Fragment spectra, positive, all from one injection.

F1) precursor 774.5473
strong (>30%): 184.074
medium (5-30%): 86.096 [C5H12N+] 123.089 146.978 150.136 164.007 185.074 208.105 253.196 [C19H25+] 332.230 480.381 533.417 615.487 [C39H68O3P+] 661.620 771.599 772.541 772.594 774.545 [precursor]
Best ion formula, uncertain: C45H77NO7P+. tR 633 s.

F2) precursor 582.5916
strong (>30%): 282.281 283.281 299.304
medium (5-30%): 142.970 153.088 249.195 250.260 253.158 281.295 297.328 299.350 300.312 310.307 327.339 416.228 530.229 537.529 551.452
The ion is C36H76N3O2+. This ion alone may not settle the call. tR 634 s.

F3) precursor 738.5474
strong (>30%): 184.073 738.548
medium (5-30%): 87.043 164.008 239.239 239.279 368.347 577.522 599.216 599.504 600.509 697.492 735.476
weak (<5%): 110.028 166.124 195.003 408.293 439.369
Fragments with one fitting formula: 87.043 C4H7O2+. tR 640 s.

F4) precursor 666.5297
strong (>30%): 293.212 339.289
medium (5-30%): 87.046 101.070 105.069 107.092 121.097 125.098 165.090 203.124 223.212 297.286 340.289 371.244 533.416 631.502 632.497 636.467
Fragments with one fitting formula: 101.070 C4H9N2O+. tR 640 s.

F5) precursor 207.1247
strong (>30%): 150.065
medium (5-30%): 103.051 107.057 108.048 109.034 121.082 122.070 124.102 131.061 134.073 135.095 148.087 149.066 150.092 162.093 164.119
Candidate ion formulas, none certain: C10H15N4O+ (46% of fragment height). Mass differences fit HNCO to 164.119. tR 680 s.

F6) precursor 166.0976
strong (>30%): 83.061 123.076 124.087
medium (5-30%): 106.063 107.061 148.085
Mass differences fit C2H2O to 124.087. Fragments with one fitting formula: 83.061 C4H7N2+. tR 732 s.

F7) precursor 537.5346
strong (>30%): 282.278 [C18H36NO+]
medium (5-30%): 119.139 147.008 158.962 168.911 178.032 252.166 264.265 [C18H34N+] 279.230 [C18H31O2+] 280.916 283.286 284.288 292.797 299.314 327.353 344.217 503.491 [C33H63N2O+ (loss of CH6O)] 535.511
Best ion formula, uncertain: C34H69N2O2+. A better scan would help confirm this. tR 744 s.
Candidates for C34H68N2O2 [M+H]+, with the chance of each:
- N-[2-(hexadecanoylamino)ethyl]hexadecanamide, CCCCCCCCCCCCCCCC(=O)NCCNC(=O)CCCCCCCCCCCCCCC: 0.24
- something else: 0.76

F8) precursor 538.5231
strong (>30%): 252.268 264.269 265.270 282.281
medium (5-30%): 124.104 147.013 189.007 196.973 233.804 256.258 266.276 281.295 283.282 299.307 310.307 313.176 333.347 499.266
A weak lead: Cer 34:1;O2, C34H67NO3, [M+H]+. Some main peaks are unassigned, so the spectrum may be mixed. tR 748 s.

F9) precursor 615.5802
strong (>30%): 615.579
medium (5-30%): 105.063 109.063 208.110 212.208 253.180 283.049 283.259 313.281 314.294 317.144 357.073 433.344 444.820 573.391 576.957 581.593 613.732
Best ion formula, uncertain: C38H76N2NaO2+. This ion alone may not settle the call. Some main peaks are unassigned, so the spectrum may be mixed. tR 774 s.

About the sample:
Organism listed for the study: Homo sapiens
Mass spectrometer: maXis
Study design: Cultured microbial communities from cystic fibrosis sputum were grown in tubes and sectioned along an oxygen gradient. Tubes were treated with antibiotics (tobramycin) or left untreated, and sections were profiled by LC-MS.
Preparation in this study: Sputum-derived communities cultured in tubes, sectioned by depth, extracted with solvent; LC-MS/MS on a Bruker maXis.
Material: sputum culture section
Treatment: tobramycin
Data set: 3D WinCF Tubes
Tags: cystic fibrosis
